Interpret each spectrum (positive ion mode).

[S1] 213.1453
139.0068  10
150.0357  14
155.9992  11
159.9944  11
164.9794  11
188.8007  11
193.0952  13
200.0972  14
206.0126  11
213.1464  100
Composition C10H22NaO3+; not identified further. This ion alone may not settle the call. Retention 3.8 min.

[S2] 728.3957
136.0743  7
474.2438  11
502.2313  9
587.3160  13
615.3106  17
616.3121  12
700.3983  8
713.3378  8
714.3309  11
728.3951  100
Ion formula probably C36H54N7O9+. (p = 0.58). Retention 3.9 min.
Peaks: 136.0743: C8H10NO+ | 502.2313: C24H32N5O7+ | 700.3983: C35H54N7O8+ loss of CO | 728.3951: C36H54N7O9+ precursor
Chance of each structure for C36H53N7O9 [M+H]+: CC(C)CC1NC(=O)C(Cc2ccc(O)cc2)NC(=O)CNC(=O)C(CO)NC(=O)C2CCCN2C(=O)C2CCCN2C(=O)C(CC(C)C)NC1=O (0.19) | Citrusin III, CC(C)CC1NC(=O)C2CCCN2C(=O)C(CO)NC(=O)CNC(=O)C(Cc2ccc(O)cc2)NC(=O)C2CCCN2C(=O)C(CC(C)C)NC1=O (0.09) | something else (0.72)

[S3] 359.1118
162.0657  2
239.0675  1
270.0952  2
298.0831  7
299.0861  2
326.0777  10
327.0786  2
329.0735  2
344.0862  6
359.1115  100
Ion C19H19O7+, likely [M+H]+ of C19H18O7; structure open. (p = 0.84). Retention 4.0 min.
Peaks: 239.0675: C15H11O3+ | 359.1115: C19H19O7+ precursor
Chance of each structure for C19H18O7 [M+H]+: 8-Hydroxy-5,7,3',4'-tetramethoxy-4-phenylcoumarin, COc1ccc(-c2cc(=O)oc3c(O)c(OC)cc(OC)c23)cc1OC (0.05) | 8-hydroxy-7-methoxy-3-(3,4,5-trimethoxyphenyl)chromen-2-one, COc1cc(-c2cc3ccc(OC)c(O)c3oc2=O)cc(OC)c1OC (0.05) | 4-(3-hydroxy-4-methoxyphenyl)-5,6,7-trimethoxychromen-2-one, COc1ccc(-c2cc(=O)oc3cc(OC)c(OC)c(OC)c23)cc1O (0.04) | something else (0.86)

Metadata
Organism: Citrus sinensis
MS platform: maXis 4G
Sample metadata: extract: ethanol (100%); material: leaf
Data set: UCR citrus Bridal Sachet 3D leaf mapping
